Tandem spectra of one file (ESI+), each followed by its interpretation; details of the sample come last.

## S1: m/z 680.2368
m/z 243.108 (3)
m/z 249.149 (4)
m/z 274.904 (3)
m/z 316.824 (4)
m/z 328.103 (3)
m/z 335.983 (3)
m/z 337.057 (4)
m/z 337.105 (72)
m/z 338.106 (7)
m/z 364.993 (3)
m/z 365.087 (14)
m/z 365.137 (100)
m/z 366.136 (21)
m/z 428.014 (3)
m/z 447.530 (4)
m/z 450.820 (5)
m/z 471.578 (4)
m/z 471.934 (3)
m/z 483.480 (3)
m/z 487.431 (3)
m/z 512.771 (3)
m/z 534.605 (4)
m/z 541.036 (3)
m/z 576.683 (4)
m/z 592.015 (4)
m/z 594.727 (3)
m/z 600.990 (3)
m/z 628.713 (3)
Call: Ranked ion formulas (unconfirmed): C26H43NNaO18+ (score 0.16, explains 64%). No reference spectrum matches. Eluted at 0.7 min.

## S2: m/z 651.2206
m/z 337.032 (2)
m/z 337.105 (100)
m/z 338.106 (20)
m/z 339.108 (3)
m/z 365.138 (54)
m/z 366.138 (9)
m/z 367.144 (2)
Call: Best ion formula, uncertain: C36H36NaO10+. Eluted at 2.6 min.

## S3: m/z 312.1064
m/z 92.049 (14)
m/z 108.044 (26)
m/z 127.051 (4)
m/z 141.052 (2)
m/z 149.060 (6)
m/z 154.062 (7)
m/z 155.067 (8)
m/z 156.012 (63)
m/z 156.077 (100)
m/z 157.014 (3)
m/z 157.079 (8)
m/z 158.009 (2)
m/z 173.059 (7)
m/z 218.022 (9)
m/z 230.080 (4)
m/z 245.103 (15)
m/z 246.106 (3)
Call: Fragments with one fitting formula: 108.044 C6H6NO+, 92.049 C6H6N+. Formula: undetermined. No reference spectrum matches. Eluted at 3.3 min.

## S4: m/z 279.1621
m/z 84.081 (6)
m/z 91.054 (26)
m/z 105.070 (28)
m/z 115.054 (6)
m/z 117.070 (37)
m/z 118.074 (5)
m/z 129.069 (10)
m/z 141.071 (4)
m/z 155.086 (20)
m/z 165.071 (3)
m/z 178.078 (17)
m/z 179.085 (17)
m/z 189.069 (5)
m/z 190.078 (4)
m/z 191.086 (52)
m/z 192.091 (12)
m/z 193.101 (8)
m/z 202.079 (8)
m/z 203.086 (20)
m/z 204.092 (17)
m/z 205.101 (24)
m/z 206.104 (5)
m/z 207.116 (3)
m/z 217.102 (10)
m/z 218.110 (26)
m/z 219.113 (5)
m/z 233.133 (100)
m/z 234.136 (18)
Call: Fragments with one fitting formula: 117.070 C9H9+, 105.070 C8H9+, 91.054 C7H7+. Commonly read as 91.054 (benzyl or tropylium), though other structures fit. Formula: undetermined. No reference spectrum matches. Eluted at 4.0 min.

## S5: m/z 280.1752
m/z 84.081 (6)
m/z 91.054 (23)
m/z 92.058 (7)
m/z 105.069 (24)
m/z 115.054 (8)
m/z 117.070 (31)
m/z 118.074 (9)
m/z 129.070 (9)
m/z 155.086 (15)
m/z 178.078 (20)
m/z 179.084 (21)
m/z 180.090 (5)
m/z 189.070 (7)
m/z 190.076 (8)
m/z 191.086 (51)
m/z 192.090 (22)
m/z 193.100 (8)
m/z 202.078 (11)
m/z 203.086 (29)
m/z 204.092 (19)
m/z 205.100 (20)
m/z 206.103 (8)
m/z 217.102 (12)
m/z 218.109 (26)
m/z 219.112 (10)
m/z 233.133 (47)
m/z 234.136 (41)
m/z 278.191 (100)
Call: Fragments with one fitting formula: 117.070 C9H9+, 84.081 C5H10N+. Formula: undetermined. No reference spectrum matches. Eluted at 4.0 min.

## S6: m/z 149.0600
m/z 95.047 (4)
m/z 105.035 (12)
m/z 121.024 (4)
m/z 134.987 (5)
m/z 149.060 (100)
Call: Best ion formula, uncertain: C9H9O2+. Eluted at 6.1 min.

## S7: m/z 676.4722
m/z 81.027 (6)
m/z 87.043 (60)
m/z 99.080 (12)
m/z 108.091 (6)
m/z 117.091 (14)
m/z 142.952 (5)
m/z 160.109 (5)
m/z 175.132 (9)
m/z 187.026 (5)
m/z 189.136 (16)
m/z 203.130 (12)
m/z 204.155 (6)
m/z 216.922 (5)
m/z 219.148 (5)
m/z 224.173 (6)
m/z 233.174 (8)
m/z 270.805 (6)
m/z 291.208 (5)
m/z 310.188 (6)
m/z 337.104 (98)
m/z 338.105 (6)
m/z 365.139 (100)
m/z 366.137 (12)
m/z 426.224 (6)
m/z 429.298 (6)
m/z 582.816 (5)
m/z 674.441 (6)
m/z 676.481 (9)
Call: Fragments with one fitting formula: 117.091 C6H13O2+, 87.043 C4H7O2+. Formula: undetermined. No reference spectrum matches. Eluted at 8.4 min.

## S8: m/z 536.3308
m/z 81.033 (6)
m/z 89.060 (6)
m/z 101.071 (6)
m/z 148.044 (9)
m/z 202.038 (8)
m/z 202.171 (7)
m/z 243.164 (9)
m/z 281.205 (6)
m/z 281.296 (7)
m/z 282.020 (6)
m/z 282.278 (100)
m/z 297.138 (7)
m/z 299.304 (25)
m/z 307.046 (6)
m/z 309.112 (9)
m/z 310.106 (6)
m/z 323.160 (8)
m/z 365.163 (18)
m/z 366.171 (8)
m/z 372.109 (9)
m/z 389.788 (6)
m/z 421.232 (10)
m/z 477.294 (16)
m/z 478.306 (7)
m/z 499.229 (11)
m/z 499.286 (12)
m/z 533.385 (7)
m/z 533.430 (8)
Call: Fragments with one fitting formula: 101.071 C4H9N2O+, 89.060 C4H9O2+. Formula: undetermined. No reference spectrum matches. Eluted at 8.8 min.

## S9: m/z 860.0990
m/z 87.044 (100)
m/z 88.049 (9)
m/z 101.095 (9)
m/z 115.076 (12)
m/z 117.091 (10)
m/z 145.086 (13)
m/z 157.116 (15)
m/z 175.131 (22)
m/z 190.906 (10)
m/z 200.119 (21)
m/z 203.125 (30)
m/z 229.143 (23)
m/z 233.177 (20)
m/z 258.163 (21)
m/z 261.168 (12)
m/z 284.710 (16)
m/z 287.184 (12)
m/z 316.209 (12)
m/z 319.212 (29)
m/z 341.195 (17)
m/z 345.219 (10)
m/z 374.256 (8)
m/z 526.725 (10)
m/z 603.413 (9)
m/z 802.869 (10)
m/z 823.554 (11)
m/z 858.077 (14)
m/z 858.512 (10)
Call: Fragments with one fitting formula: 145.086 C7H13O3+, 115.076 C6H11O2+, 87.044 C4H7O2+. Formula: undetermined. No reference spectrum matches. Eluted at 9.4 min.

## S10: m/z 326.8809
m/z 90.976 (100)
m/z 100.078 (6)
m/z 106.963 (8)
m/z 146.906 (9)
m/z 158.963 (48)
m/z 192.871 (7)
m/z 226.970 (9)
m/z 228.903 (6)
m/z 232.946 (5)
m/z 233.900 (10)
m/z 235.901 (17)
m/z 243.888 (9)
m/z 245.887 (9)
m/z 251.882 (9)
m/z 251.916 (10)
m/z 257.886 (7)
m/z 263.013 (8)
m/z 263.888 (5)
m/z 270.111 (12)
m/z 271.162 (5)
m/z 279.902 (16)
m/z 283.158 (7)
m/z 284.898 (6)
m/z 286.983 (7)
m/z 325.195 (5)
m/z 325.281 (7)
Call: Likely inorganic or metal-containing ion. Eluted at 10.1 min.

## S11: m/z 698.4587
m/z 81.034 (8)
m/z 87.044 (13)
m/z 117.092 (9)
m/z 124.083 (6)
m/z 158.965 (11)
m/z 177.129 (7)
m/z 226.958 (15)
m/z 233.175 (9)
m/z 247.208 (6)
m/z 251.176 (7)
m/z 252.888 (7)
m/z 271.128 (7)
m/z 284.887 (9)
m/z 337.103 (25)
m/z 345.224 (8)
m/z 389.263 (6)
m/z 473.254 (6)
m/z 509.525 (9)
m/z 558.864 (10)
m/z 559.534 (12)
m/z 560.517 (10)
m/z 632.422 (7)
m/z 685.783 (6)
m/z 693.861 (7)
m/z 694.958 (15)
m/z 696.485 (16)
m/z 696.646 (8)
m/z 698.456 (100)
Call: Fragments with one fitting formula: 117.092 C6H13O2+, 87.044 C4H7O2+, 81.034 C5H5O+. Formula: undetermined. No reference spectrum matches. Eluted at 10.6 min.

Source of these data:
Instrument: maXis
Run type: pooled QC
Study: Danone fermentation study
Accession: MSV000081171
